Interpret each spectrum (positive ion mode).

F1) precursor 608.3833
[87.047,13]
[89.062,169]
[131.071,19]
[133.087,294] <C6H13O3+ (piece *CCOCCOCCO)>
[175.100,19]
[177.112,155] <C8H17O4+ (piece *CCOCCOCCOCCO)>
[221.138,43] <C10H21O5+ (piece *CCOCCOCCOCCOCCO)>
[265.163,40]
[309.191,31]
[327.205,11]
[353.219,35]
[371.228,13]
[397.245,23]
[459.279,20]
[485.292,10]
[503.304,23]
[529.318,13]
[547.333,49] <C24H51O13+ (piece *OCCOCCOCCOCCOCCOCCOCCOCCOCCOCCOCCOCCO)>
[573.354,16]
[591.361,890] <C26H55O14+ (loss of NH3)>
[591.879,12]
[608.388,999] <C26H58NO14+ precursor>
-> [M+NH4]+ of C26H54O14, probably HO-PEG13-OH, OCCOCCOCCOCCOCCOCCOCCOCCOCCOCCOCCOCCOCCO. RT 2.1 min.
Possible structures for C26H54O14 [M+NH4]+ (probability): 0.84 HO-PEG13-OH, OCCOCCOCCOCCOCCOCCOCCOCCOCCOCCOCCOCCOCCO; 0.16 none of these

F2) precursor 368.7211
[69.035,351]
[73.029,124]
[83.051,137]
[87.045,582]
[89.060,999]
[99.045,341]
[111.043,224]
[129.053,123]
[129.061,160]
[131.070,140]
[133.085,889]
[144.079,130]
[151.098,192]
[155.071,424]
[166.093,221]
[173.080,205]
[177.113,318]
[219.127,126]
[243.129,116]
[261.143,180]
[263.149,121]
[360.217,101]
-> Fragments with one fitting formula: 89.060 C4H9O2+, 87.045 C4H7O2+, 83.051 C5H7O+, 73.029 C3H5O2+, 69.035 C4H5O+. Often a marker: 89.060 (polyethylene glycol unit); isomers are possible. No confident formula. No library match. RT 2.2 min.

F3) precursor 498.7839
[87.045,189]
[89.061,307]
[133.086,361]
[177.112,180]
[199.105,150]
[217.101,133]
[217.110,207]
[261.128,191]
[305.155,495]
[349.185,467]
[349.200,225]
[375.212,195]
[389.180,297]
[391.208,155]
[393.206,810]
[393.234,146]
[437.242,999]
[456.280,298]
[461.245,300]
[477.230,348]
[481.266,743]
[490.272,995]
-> Fragments with one fitting formula: 89.061 C4H9O2+, 87.045 C4H7O2+. Often a marker: 89.061 (polyethylene glycol unit); isomers are possible. No confident formula. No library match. RT 2.2 min.

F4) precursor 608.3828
[87.045,13]
[89.061,155] <C4H9O2+ (piece *CCOCCO)>
[131.073,16]
[133.087,260] <C6H13O3+ (piece *CCOCCOCCO)>
[175.099,21]
[177.112,148] <C8H17O4+ (piece *CCOCCOCCOCCO)>
[221.139,48] <C10H21O5+ (piece *CCOCCOCCOCCOCCO)>
[263.156,10]
[267.182,9]
[309.195,24]
[353.218,27]
[397.234,17]
[459.281,13]
[503.288,11]
[503.312,24]
[547.327,27]
[547.369,10]
[591.362,866] <C26H55O14+ (loss of NH3)>
[591.752,10]
[593.529,9]
[594.318,14]
[608.388,999] <C26H58NO14+ precursor>
-> [M+NH4]+ of C26H54O14, probably HO-PEG13-OH, OCCOCCOCCOCCOCCOCCOCCOCCOCCOCCOCCOCCOCCO. Likely class: Organooxygen compounds. RT 2.2 min.
Possible structures for C26H54O14 [M+NH4]+ (probability): 0.83 HO-PEG13-OH, OCCOCCOCCOCCOCCOCCOCCOCCOCCOCCOCCOCCOCCO; 0.17 none of these

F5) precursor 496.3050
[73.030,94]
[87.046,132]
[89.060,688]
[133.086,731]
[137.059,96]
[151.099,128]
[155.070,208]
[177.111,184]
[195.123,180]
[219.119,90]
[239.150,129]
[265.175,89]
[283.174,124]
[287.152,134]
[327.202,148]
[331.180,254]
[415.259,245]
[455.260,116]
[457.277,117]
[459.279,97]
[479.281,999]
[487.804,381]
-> Neutral losses: NH3 to 479.281. Fragments with one fitting formula: 89.060 C4H9O2+, 87.046 C4H7O2+. Often a marker: 89.060 (polyethylene glycol unit); isomers are possible. No confident formula. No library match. RT 2.2 min.

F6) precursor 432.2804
[87.044,21]
[89.060,493] <C4H9O2+ (piece *CCOCCO)>
[131.069,18]
[133.086,556] <C6H13O3+ (piece *CCOCCOCCO)>
[175.099,17]
[177.112,260] <C8H17O4+ (piece *CCOCCOCCOCCO)>
[195.121,13]
[221.138,65] <C10H21O5+ (piece *CCOCCOCCOCCOCCO)>
[239.153,16]
[265.164,32]
[283.177,16]
[309.192,36]
[327.202,52] <C14H31O8+ (piece *OCCOCCOCCOCCOCCOCCOCCO)>
[371.226,98]
[397.243,18]
[413.953,11]
[415.256,999] <C18H39O10+ (loss of NH3)>
[415.700,17]
[416.765,13]
[417.055,11]
[417.201,17]
[432.281,161] <C18H42NO10+ precursor>
-> [M+NH4]+ of C18H38O10, probably Nonaethylene glycol, OCCOCCOCCOCCOCCOCCOCCOCCOCCO. Likely class: Organooxygen compounds. RT 2.2 min.
Possible structures for C18H38O10 [M+NH4]+ (probability): 0.86 Nonaethylene glycol, OCCOCCOCCOCCOCCOCCOCCOCCOCCO; 0.14 none of these

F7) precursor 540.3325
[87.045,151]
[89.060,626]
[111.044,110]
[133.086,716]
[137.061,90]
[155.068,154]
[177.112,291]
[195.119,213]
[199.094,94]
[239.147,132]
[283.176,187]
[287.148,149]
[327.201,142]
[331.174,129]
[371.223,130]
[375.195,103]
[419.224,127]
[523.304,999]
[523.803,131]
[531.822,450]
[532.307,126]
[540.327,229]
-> Fragments with one fitting formula: 89.060 C4H9O2+, 87.045 C4H7O2+. Often a marker: 89.060 (polyethylene glycol unit); isomers are possible. No confident formula. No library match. RT 2.3 min.

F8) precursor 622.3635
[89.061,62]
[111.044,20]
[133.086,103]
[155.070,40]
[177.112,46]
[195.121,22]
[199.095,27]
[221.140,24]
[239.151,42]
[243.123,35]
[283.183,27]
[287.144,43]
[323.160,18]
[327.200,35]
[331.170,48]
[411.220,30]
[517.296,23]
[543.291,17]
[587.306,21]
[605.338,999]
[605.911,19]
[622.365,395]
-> Fragments with one fitting formula: 89.061 C4H9O2+. Ranked ion formulas (unconfirmed): C32H52N3O9+, score 0.10. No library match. RT 2.3 min.

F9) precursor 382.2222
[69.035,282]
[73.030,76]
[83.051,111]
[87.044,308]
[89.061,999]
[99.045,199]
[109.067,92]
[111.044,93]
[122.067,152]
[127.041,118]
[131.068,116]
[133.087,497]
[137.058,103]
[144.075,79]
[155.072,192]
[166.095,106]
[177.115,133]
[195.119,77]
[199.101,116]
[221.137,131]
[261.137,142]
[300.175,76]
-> Fragments with one fitting formula: 89.061 C4H9O2+, 87.044 C4H7O2+, 83.051 C5H7O+. Often a marker: 89.061 (polyethylene glycol unit); isomers are possible. No confident formula. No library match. RT 2.3 min.

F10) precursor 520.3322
[89.061,276] <C4H9O2+ (piece *CCOCCO)>
[131.071,20]
[133.086,374] <C6H13O3+ (piece *CCOCCOCCO)>
[175.096,24]
[177.112,212] <C8H17O4+ (piece *CCOCCOCCOCCO)>
[221.140,54] <C10H21O5+ (piece *CCOCCOCCOCCOCCO)>
[265.165,35]
[281.049,35]
[282.052,33]
[283.177,28]
[309.190,36]
[353.216,26]
[371.225,28]
[393.204,19]
[415.252,27]
[437.238,20]
[459.282,61] <C20H43O11+ (piece *OCCOCCOCCOCCOCCOCCOCCOCCOCCOCCO)>
[481.262,21]
[503.307,999] <C22H47O12+ (loss of NH3)>
[504.966,21]
[512.278,20]
[520.333,598] <C22H50NO12+ precursor>
-> [M+NH4]+ of C22H46O12, probably undecaethylene glycol, OCCOCCOCCOCCOCCOCCOCCOCCOCCOCCOCCO. Likely class: Organooxygen compounds. RT 2.3 min.
Possible structures for C22H46O12 [M+NH4]+ (probability): 0.84 undecaethylene glycol, OCCOCCOCCOCCOCCOCCOCCOCCOCCOCCOCCO; 0.16 none of these

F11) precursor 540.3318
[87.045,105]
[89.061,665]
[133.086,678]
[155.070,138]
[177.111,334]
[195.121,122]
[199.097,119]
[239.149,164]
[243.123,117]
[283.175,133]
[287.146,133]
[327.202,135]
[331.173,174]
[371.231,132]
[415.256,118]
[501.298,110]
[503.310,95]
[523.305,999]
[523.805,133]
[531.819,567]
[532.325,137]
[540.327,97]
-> Fragments with one fitting formula: 89.061 C4H9O2+, 87.045 C4H7O2+. Often a marker: 89.061 (polyethylene glycol unit); isomers are possible. No confident formula. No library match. RT 2.3 min.

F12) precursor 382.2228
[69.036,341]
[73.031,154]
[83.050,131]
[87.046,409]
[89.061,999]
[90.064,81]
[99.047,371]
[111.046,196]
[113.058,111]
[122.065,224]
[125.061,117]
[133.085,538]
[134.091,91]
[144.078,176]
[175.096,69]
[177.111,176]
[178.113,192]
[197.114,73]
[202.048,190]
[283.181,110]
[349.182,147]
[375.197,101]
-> Fragments with one fitting formula: 125.061 C7H9O2+, 111.046 C6H7O2+, 89.061 C4H9O2+. Often a marker: 89.061 (polyethylene glycol unit); isomers are possible. No confident formula. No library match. RT 2.3 min.

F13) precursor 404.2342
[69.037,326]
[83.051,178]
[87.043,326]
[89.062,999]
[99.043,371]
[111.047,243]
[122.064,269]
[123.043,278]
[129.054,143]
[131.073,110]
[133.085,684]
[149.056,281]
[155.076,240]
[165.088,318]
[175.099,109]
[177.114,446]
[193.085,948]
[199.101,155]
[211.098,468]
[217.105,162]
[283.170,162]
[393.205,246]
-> Fragments with one fitting formula: 89.062 C4H9O2+. Often a marker: 89.062 (polyethylene glycol unit); isomers are possible. No confident formula. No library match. RT 2.4 min.

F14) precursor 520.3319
[87.046,43]
[89.062,618]
[131.071,36]
[133.087,763] <C6H13O3+ (piece *CCOCCOCCO)>
[175.097,41] <C8H15O4+>
[177.113,418] <C8H17O4+ (piece *CCOCCOCCOCCO)>
[221.139,133] <C10H21O5+ (piece *CCOCCOCCOCCOCCO)>
[239.151,16]
[265.166,88] <C12H25O6+ (piece *CCOCCOCCOCCOCCOCCO)>
[283.176,26]
[309.192,71]
[327.201,22]
[353.217,49]
[371.228,34]
[397.245,31]
[415.253,72] <C18H39O10+ (piece *OCCOCCOCCOCCOCCOCCOCCOCCOCCO)>
[459.281,124] <C20H43O11+ (piece *OCCOCCOCCOCCOCCOCCOCCOCCOCCOCCO)>
[485.295,28]
[503.307,999] <C22H47O12+ (loss of NH3)>
[503.658,17]
[503.741,18]
[520.334,633] <C22H50NO12+ precursor>
-> [M+NH4]+ of C22H46O12, probably undecaethylene glycol, OCCOCCOCCOCCOCCOCCOCCOCCOCCOCCOCCO. Likely class: Organooxygen compounds. RT 2.4 min.
Possible structures for C22H46O12 [M+NH4]+ (probability): 0.84 undecaethylene glycol, OCCOCCOCCOCCOCCOCCOCCOCCOCCOCCOCCO; 0.16 none of these

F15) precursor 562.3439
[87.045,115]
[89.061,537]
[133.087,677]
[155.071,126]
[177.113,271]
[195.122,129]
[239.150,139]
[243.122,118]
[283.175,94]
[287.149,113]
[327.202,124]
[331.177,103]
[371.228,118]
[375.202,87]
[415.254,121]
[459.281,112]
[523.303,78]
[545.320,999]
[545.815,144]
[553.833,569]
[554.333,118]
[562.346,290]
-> Neutral losses: NH3 to 545.320. Fragments with one fitting formula: 89.061 C4H9O2+, 87.045 C4H7O2+. Often a marker: 89.061 (polyethylene glycol unit); isomers are possible. No confident formula. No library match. RT 2.4 min.

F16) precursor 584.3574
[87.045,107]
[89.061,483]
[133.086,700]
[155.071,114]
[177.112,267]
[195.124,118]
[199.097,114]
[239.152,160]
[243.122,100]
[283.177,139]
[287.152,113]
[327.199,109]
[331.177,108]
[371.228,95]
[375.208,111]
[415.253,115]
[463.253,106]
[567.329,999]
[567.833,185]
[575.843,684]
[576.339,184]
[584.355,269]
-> Fragments with one fitting formula: 89.061 C4H9O2+, 87.045 C4H7O2+. Often a marker: 89.061 (polyethylene glycol unit); isomers are possible. No confident formula. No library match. RT 2.4 min.

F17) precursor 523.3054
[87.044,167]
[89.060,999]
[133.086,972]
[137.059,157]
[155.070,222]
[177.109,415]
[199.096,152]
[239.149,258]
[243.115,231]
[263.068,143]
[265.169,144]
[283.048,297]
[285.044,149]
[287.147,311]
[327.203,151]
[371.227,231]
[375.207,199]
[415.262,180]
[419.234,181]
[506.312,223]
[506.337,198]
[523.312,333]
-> Fragments with one fitting formula: 89.060 C4H9O2+, 87.044 C4H7O2+. Often a marker: 89.060 (polyethylene glycol unit); isomers are possible. No confident formula. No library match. RT 2.4 min.

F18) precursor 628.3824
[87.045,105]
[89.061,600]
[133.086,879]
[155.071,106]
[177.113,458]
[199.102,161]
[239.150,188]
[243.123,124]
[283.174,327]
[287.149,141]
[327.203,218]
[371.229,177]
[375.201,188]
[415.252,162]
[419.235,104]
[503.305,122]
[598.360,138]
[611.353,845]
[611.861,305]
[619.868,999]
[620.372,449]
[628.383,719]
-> Fragments with one fitting formula: 89.061 C4H9O2+, 87.045 C4H7O2+. Often a marker: 89.061 (polyethylene glycol unit); isomers are possible. No confident formula. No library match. RT 2.4 min.

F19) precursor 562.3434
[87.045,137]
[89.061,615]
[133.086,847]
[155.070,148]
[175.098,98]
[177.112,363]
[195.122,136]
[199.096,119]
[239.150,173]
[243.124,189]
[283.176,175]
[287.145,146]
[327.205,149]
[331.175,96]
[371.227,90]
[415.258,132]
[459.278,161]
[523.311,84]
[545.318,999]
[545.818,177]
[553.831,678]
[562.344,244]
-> Fragments with one fitting formula: 89.061 C4H9O2+, 87.045 C4H7O2+. Often a marker: 89.061 (polyethylene glycol unit); isomers are possible. No confident formula. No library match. RT 2.5 min.

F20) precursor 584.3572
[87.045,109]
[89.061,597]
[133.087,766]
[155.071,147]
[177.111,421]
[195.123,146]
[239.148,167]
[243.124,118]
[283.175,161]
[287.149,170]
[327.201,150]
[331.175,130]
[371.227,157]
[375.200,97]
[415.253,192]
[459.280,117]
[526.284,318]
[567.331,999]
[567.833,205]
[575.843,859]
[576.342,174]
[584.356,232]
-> Fragments with one fitting formula: 89.061 C4H9O2+, 87.045 C4H7O2+. Often a marker: 89.061 (polyethylene glycol unit); isomers are possible. No confident formula. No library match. RT 2.5 min.

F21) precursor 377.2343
[69.036,271]
[87.045,338] <C4H7O2+>
[89.060,988]
[99.045,402] <C5H7O2+>
[111.044,147] <C6H7O2+>
[129.053,279]
[133.086,999]
[144.084,130]
[155.071,332] <C8H11O3+>
[173.081,241] <C8H13O4+>
[175.093,129]
[177.113,307]
[195.126,191]
[197.109,147]
[199.097,131] <C10H15O4+>
[241.138,192]
[261.136,191]
[263.149,208]
[283.178,130]
[327.200,167]
[349.192,144]
[360.207,237]
-> Best ion formula, uncertain: C22H33O5+. RT 2.5 min.

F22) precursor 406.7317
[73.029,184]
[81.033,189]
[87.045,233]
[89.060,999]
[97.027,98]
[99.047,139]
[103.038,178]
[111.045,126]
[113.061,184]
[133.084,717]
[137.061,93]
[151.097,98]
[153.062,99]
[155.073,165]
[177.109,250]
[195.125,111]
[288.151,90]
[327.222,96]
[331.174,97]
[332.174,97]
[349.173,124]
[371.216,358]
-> Fragments with one fitting formula: 89.060 C4H9O2+, 87.045 C4H7O2+, 73.029 C3H5O2+. Often a marker: 89.060 (polyethylene glycol unit); isomers are possible. No confident formula. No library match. RT 2.5 min.

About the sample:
Organism or sample type: Homo sapiens
Instrument: Q-Tof Premier
Study design: Serum metabolomics of human samples analysed by LC-MS on a Q-Tof Premier.
Sample: material: serum; method: Q-Tof Premier
Study: serum metabolomics
